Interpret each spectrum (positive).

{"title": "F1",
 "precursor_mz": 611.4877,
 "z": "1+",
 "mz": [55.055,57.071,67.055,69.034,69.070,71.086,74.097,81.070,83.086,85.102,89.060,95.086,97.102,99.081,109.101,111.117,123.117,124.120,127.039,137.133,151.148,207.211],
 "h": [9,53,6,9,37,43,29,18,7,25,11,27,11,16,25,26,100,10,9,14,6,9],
 "label": ["C4H7+","C4H9+","C5H7+","C4H5O+","C5H9+","C5H11+","","C6H9+","C6H11+","C6H13+","","C7H11+","C7H13+","C6H11O+","C8H13+","C8H15+","","","C6H7O3+","C10H17+","C11H19+","C15H27+"]}
Call: Best ion formula, uncertain: C36H67O7+. A better scan would help confirm this. Elutes at 655 s.

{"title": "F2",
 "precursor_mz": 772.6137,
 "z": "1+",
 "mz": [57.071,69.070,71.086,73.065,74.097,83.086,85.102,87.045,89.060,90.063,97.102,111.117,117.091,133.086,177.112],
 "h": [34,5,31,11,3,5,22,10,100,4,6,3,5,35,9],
 "label": ["C4H9+","C5H9+","C5H11+","C4H9O+","","C6H11+","C6H13+","C4H7O2+","C4H9O2+","","C7H13+","","C6H13O2+","","C8H17O4+"]}
Call: Tentatively CCCCCCCCCCCCCCCCCCOCCOCCOCCOCCOCCOCCOCCOCCOCCOCCOCCO or a related isomer (C40H82O12, [M+NH4]+). Likely class: Organooxygen compounds. Elutes at 656 s.
Chance of each structure for C40H82O12 [M+NH4]+: CCCCCCCCCCCCCCCCCCOCCOCCOCCOCCOCCOCCOCCOCCOCCOCCOCCO: 0.59; other: 0.41

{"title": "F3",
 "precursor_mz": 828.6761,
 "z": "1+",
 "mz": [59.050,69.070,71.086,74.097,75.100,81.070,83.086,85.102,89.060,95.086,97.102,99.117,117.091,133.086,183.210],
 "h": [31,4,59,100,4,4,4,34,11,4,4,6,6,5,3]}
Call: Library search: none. No formula scored well. Fragments with one fitting formula: 117.091 C6H13O2+, 99.117 C7H15+, 89.060 C4H9O2+, 85.102 C6H13+. Elutes at 658 s.

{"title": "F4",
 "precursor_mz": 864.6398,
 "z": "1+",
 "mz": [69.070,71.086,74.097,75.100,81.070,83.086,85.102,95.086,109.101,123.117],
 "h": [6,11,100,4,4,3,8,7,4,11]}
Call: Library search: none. No formula scored well. Fragments with one fitting formula: 85.102 C6H13+, 71.086 C5H11+, 69.070 C5H9+. Elutes at 655 s.

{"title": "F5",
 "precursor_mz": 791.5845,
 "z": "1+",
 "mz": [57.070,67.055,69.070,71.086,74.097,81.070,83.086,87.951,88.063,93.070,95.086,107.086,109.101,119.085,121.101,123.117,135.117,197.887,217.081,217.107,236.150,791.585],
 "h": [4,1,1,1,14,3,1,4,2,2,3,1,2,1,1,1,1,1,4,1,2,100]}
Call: Best ion formula, uncertain: C41H84NaO12+. Another ion of the same compound would help confirm this. Elutes at 660 s.

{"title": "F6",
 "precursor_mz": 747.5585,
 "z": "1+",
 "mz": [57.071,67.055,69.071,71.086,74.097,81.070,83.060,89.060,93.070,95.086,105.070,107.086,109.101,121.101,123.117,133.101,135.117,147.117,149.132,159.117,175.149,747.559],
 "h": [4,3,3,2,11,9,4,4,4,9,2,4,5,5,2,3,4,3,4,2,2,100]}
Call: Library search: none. No formula scored well. Fragments with one fitting formula: 149.132 C11H17+, 109.101 C8H13+, 107.086 C8H11+, 105.070 C8H9+, 95.086 C7H11+, 93.070 C7H9+, 89.060 C4H9O2+, 81.070 C6H9+, 74.097 C4H12N+, 71.086 C5H11+. Commonly read as 89.060 (polyethylene glycol unit), though other structures fit. Elutes at 660 s.

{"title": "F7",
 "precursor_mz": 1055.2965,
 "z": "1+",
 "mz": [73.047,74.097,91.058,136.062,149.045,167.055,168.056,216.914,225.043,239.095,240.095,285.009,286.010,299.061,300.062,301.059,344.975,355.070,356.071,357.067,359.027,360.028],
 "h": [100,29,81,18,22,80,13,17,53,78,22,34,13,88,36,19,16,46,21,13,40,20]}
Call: Reads as siloxane background ion. Elutes at 660 s.

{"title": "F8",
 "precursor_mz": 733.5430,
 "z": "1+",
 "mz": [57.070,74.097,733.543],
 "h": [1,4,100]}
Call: Composition C38H78NaO11+; not identified further. Another ion of the same compound would help confirm this. Elutes at 657 s.

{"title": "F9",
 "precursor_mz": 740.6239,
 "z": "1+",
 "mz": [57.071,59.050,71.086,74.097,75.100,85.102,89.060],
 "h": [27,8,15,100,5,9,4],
 "label": ["C4H9+","C3H7O+","C5H11+","","","C6H13+",""]}
Call: Best ion formula, uncertain: C40H86NO10+. Elutes at 659 s.

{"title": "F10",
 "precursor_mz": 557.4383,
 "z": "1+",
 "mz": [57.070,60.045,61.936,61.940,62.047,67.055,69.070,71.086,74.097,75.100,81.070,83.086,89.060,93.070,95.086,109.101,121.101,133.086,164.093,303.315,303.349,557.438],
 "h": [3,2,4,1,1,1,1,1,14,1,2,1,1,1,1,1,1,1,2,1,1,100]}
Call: Composition C30H62NaO7+; not identified further. Another ion of the same compound would help confirm this. Elutes at 660 s.

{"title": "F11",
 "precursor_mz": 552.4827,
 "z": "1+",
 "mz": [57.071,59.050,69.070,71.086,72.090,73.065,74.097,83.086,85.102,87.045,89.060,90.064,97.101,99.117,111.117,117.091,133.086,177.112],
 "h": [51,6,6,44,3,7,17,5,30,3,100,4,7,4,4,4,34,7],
 "label": ["C4H9+","C3H7O+","C5H9+","C5H11+","","C4H9O+","","C6H11+","C6H13+","","","","C7H13+","C7H15+","","","",""]}
Call: Tentatively CCCCCCCCCCCCCCCCCCOCCOCCOCCOCCOCCOCCO or a related isomer (C30H62O7, [M+NH4]+). Likely class: Organooxygen compounds. Elutes at 660 s.
Chance of each structure for C30H62O7 [M+NH4]+: CCCCCCCCCCCCCCCCCCOCCOCCOCCOCCOCCOCCO: 0.65; other: 0.35

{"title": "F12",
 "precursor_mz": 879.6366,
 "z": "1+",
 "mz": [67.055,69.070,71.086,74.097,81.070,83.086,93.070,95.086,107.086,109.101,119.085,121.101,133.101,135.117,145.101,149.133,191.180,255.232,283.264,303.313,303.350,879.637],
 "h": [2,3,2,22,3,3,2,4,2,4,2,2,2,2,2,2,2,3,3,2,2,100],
 "label": ["C5H7+","C5H9+","C5H11+","","C6H9+","C6H11+","C7H9+","C7H11+","C8H11+","C8H13+","C9H11+","","","","","C11H17+","C14H23+","C16H31O2+","C18H35O2+","","","precursor"]}
Call: Best ion formula, uncertain: C45H92NaO14+. Another ion of the same compound would help confirm this. Elutes at 658 s.

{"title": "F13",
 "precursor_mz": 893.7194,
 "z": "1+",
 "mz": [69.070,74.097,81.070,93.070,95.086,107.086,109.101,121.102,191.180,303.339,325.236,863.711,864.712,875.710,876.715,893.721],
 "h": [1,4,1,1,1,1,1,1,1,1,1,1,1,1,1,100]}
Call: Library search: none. No formula scored well. Mass differences fit H2O to 875.710, CH2O to 863.711. Fragments with one fitting formula: 109.101 C8H13+, 107.086 C8H11+, 95.086 C7H11+, 93.070 C7H9+. Elutes at 659 s.

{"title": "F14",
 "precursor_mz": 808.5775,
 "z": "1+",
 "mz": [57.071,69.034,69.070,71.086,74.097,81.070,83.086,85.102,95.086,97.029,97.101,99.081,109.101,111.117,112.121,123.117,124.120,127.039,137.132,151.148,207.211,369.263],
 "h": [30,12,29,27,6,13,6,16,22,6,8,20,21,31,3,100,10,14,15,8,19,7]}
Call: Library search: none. No formula scored well. Fragments with one fitting formula: 151.148 C11H19+, 137.132 C10H17+, 127.039 C6H7O3+, 111.117 C8H15+, 109.101 C8H13+, 99.081 C6H11O+, 97.101 C7H13+, 97.029 C5H5O2+, 95.086 C7H11+, 85.102 C6H13+, 83.086 C6H11+, 81.070 C6H9+, 74.097 C4H12N+. Elutes at 654 s.

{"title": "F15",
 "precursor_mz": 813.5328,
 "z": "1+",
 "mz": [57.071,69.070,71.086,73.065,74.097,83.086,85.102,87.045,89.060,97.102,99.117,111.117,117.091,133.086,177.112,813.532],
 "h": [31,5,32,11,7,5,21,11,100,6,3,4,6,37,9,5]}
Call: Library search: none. No formula scored well. Fragments with one fitting formula: 117.091 C6H13O2+, 97.102 C7H13+, 89.060 C4H9O2+, 87.045 C4H7O2+, 85.102 C6H13+, 83.086 C6H11+. Commonly read as 89.060 (polyethylene glycol unit), though other structures fit. Elutes at 655 s.

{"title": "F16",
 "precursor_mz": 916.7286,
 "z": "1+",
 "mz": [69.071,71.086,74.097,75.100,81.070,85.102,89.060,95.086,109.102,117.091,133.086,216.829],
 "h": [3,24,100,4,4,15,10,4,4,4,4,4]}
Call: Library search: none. No formula scored well. Fragments with one fitting formula: 89.060 C4H9O2+, 85.102 C6H13+. Elutes at 656 s.

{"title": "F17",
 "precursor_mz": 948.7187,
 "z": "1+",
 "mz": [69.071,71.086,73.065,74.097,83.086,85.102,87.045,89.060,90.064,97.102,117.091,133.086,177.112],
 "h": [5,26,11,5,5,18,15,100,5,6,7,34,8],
 "label": ["C5H9+","C5H11+","C4H9O+","","C6H11+","C6H13+","C4H7O2+","C4H9O2+","","C7H13+","C6H13O2+","","C8H17O4+"]}
Call: Likely formula C48H98O16 ([M+NH4]+, ion C48H102NO16+). Elutes at 654 s.
Chance of each structure for C48H98O16 [M+NH4]+: CCCCCCCCCCCCCCCCCCOCCOCCOCCOCCOCCOCCOCCOCCOCCOCCOCCOCCOCCOCCOCCO: 0.48; other: 0.52

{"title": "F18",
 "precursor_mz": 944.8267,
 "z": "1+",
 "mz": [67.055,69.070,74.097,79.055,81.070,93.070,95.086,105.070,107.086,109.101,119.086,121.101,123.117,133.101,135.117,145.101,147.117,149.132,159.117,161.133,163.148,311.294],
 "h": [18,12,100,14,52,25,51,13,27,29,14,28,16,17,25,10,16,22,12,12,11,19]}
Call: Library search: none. No formula scored well. Fragments with one fitting formula: 163.148 C12H19+, 161.133 C12H17+, 149.132 C11H17+, 119.086 C9H11+, 109.101 C8H13+, 107.086 C8H11+, 105.070 C8H9+, 95.086 C7H11+, 93.070 C7H9+. Elutes at 658 s.

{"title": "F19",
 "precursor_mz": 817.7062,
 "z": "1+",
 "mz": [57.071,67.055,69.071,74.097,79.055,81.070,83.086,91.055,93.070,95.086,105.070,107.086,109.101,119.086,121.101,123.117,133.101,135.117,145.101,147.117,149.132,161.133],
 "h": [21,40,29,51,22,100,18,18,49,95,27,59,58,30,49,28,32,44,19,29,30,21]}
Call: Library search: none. No formula scored well. Fragments with one fitting formula: 161.133 C12H17+, 149.132 C11H17+, 119.086 C9H11+, 109.101 C8H13+, 107.086 C8H11+, 105.070 C8H9+, 95.086 C7H11+, 93.070 C7H9+, 91.055 C7H7+, 79.055 C6H7+. Commonly read as 91.055 (benzyl or tropylium), though other structures fit. Elutes at 660 s.

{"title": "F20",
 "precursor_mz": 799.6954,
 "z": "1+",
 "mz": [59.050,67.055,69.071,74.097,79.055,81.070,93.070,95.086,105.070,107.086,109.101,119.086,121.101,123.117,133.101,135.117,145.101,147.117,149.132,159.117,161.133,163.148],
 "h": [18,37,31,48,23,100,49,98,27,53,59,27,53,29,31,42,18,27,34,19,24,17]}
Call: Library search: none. No formula scored well. Fragments with one fitting formula: 163.148 C12H19+, 161.133 C12H17+, 149.132 C11H17+, 119.086 C9H11+, 109.101 C8H13+, 107.086 C8H11+, 105.070 C8H9+, 95.086 C7H11+, 93.070 C7H9+, 81.070 C6H9+, 79.055 C6H7+. Elutes at 659 s.

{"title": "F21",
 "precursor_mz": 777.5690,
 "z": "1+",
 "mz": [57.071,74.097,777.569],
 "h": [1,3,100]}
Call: Composition C40H82NaO12+; not identified further. Another ion of the same compound would help confirm this. Elutes at 656 s.

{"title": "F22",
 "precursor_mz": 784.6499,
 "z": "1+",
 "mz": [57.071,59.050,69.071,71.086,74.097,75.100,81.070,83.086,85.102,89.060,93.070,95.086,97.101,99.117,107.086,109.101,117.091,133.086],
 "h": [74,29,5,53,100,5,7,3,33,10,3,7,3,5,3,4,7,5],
 "label": ["C4H9+","C3H7O+","C5H9+","C5H11+","","","C6H9+","","C6H13+","","","C7H11+","","C7H15+","","C8H13+","C6H13O2+",""]}
Call: Best ion formula, uncertain: C42H90NO11+. Elutes at 659 s.

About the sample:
Source given for the study: environmental samples
Instrument: Q Exactive HF
Preparation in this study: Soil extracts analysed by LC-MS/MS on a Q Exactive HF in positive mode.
Material: forest soil
Setting: forest
Method: positive mode LC-MS/MS, Q Exactive HF
Study: Tuebingen Forest Soil Meta-Metabolome
